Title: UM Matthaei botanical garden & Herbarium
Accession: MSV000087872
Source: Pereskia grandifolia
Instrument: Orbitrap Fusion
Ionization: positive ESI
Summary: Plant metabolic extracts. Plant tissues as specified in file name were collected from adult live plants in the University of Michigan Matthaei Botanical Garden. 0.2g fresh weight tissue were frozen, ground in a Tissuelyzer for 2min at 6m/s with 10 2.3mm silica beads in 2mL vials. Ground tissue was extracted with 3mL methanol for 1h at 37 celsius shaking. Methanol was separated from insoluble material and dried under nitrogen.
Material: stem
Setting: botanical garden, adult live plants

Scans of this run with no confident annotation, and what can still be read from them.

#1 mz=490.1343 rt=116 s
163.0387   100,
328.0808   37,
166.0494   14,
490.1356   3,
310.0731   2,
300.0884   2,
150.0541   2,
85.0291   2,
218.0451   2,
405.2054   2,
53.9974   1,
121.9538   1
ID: Likely formula C23H23NO11 ([M+H]+, ion C23H24NO11+). Likely class: Organooxygen compounds. Confidence 0.75.
Annotated peaks: m/z 163.0387 C9H7O3+ | m/z 166.0494 C8H8NO3+ | m/z 328.0808 C17H14NO6+ | m/z 490.1356 C23H24NO11+ (precursor)

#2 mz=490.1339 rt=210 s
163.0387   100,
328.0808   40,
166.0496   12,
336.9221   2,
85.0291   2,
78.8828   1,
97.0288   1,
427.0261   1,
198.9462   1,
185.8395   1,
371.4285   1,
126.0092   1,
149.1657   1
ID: Likely formula C23H23NO11 ([M+H]+, ion C23H24NO11+). Likely class: Organooxygen compounds. Confidence 0.75.
Annotated peaks: m/z 163.0387 C9H7O3+ | m/z 166.0496 C8H8NO3+ | m/z 328.0808 C17H14NO6+

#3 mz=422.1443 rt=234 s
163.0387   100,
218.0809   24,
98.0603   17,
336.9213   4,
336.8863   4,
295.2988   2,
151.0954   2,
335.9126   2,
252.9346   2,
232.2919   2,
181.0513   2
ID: Ion formula probably C20H24NO9+. Confidence 0.71.
Annotated peaks: m/z 163.0387 C9H7O3+ | m/z 218.0809 C12H12NO3+

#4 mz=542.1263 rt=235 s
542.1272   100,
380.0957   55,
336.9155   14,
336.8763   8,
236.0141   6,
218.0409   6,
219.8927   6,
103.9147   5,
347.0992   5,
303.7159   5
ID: Ion formula probably C24H25NNaO12+. This ion alone may not settle the call. Confidence 0.84.
Annotated peaks: m/z 347.0992 C14H19O10+ | m/z 380.0957 C15H19NNaO9+ | m/z 542.1272 C24H25NNaO12+ (precursor)

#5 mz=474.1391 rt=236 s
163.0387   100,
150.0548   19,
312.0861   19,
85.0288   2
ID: Likely formula C23H23NO10 ([M+H]+, ion C23H24NO10+). Confidence 0.80.
Annotated peaks: m/z 150.0548 C8H8NO2+ | m/z 163.0387 C9H7O3+ | m/z 312.0861 C17H14NO5+

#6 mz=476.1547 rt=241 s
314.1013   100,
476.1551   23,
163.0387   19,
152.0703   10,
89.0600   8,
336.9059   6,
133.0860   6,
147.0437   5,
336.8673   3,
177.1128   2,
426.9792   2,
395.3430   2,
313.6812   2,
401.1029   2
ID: Ion formula probably C23H26NO10+. Likely class: Organooxygen compounds. Confidence 0.71.
Annotated peaks: m/z 89.0600 C4H9O2+ | m/z 133.0860 C6H13O3+ | m/z 147.0437 C9H7O2+ | m/z 152.0703 C8H10NO2+ | m/z 163.0387 C9H7O3+ | m/z 314.1013 C17H16NO5+ | m/z 476.1551 C23H26NO10+ (precursor)

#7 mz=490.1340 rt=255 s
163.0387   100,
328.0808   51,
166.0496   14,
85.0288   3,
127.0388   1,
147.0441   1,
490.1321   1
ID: Likely formula C23H23NO11 ([M+H]+, ion C23H24NO11+). Likely class: Organooxygen compounds. Confidence 0.75.
Annotated peaks: m/z 163.0387 C9H7O3+ | m/z 166.0496 C8H8NO3+ | m/z 328.0808 C17H14NO6+ | m/z 490.1321 C23H24NO11+ (precursor)

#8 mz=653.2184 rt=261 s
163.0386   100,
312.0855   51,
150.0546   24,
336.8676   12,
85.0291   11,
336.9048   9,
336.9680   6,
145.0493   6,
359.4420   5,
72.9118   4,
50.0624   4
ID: Ion formula probably C29H37N2O15+. This ion alone may not settle the call. Confidence 0.88.
Annotated peaks: m/z 85.0291 C4H5O2+ | m/z 145.0493 C6H9O4+ | m/z 150.0546 C8H8NO2+ | m/z 163.0386 C9H7O3+ | m/z 312.0855 C17H14NO5+ | m/z 336.9680 C9H5O14+

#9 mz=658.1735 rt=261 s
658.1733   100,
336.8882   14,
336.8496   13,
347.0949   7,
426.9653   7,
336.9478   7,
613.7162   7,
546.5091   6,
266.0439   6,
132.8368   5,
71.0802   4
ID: Ion formula C29H33NNaO15+; adduct and structure open. This ion alone may not settle the call.

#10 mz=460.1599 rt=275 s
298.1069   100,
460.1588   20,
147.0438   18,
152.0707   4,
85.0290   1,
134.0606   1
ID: Ion formula probably C23H26NO9+. Confidence 0.76.
Annotated peaks: m/z 147.0438 C9H7O2+ | m/z 298.1069 C17H16NO4+ | m/z 460.1588 C23H26NO9+ (precursor)

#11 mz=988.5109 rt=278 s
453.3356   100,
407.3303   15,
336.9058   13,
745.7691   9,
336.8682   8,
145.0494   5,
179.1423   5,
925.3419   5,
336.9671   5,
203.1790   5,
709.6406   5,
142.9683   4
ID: Likely formula C48H74O20 ([M+NH4]+, ion C48H78NO20+). Confidence 0.84.
Annotated peaks: m/z 145.0494 C6H9O4+ | m/z 179.1423 C12H19O+ | m/z 203.1790 C15H23+ | m/z 336.9671 C9H5O14+ | m/z 407.3303 C29H43O+ | m/z 453.3356 C30H45O3+

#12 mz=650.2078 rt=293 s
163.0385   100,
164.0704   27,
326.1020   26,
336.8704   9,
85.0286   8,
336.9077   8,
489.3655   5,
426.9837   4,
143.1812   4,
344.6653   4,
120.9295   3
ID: Likely formula C30H35NO15 ([M+H]+, ion C30H36NO15+). Confidence 0.71.
Annotated peaks: m/z 85.0286 C4H5O2+ | m/z 163.0385 C9H7O3+ | m/z 164.0704 C9H10NO2+ | m/z 326.1020 C18H16NO5+

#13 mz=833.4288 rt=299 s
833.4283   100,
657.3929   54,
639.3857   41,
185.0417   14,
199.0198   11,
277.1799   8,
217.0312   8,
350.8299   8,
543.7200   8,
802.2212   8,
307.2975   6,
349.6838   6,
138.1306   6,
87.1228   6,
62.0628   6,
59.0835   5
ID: Ion formula C42H66NaO15+; adduct and structure open. This ion alone may not settle the call.

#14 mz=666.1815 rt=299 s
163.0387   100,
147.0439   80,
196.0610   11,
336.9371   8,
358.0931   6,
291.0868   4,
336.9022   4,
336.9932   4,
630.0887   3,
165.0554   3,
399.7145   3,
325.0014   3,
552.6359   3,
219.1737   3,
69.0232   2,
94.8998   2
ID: Tentative formulas, best first: C33H32NO14+ (score 0.57, explains 72%). Under C33H32NO14+: assigned ions: 358.0931 C18H16NO7+, 291.0868 C15H15O6+, 196.0610 C9H10NO4+, 163.0387 C9H7O3+, 147.0439 C9H7O2+. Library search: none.

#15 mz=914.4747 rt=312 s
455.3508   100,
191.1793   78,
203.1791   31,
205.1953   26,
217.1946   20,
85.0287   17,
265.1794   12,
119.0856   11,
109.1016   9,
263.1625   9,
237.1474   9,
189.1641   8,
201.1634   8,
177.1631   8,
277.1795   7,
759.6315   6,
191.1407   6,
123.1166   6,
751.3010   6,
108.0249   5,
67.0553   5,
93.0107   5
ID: Likely formula C45H68O18 ([M+NH4]+, ion C45H72NO18+). Confidence 0.74.
Annotated peaks: m/z 67.0553 C5H7+ | m/z 85.0287 C4H5O2+ | m/z 109.1016 C8H13+ | m/z 119.0856 C9H11+ | m/z 123.1166 C9H15+ | m/z 177.1631 C13H21+ | m/z 189.1641 C14H21+ | m/z 191.1793 C14H23+ | m/z 201.1634 C15H21+ | m/z 203.1791 C15H23+ | m/z 205.1953 C15H25+ | m/z 217.1946 C16H25+ | m/z 265.1794 C16H25O3+ | m/z 277.1795 C17H25O3+ | m/z 455.3508 C30H47O3+

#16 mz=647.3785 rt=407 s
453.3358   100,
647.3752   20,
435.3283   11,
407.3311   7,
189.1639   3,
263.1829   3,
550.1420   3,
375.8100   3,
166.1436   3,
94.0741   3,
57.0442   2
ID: Tentatively CC1(C(=O)O)CCC2(C)CCC3(C)C(=CC(=O)C4C5(C)CCC(OC6OC(C(=O)O)C(O)C(O)C6O)C(C)(C)C5CCC43C)C2C1 or a related isomer (C36H54O10, [M+H]+). Confidence 0.68.
Annotated peaks: m/z 407.3311 C29H43O+ | m/z 435.3283 C30H43O2+ | m/z 453.3358 C30H45O3+ | m/z 647.3752 C36H55O10+ (precursor)
Chance of each structure for C36H54O10 [M+H]+: CC1(C(=O)O)CCC2(C)CCC3(C)C(=CC(=O)C4C5(C)CCC(OC6OC(C(=O)O)C(O)C(O)C6O)C(C)(C)C5CCC43C)C2C1 (0.18) | none of these (0.82)
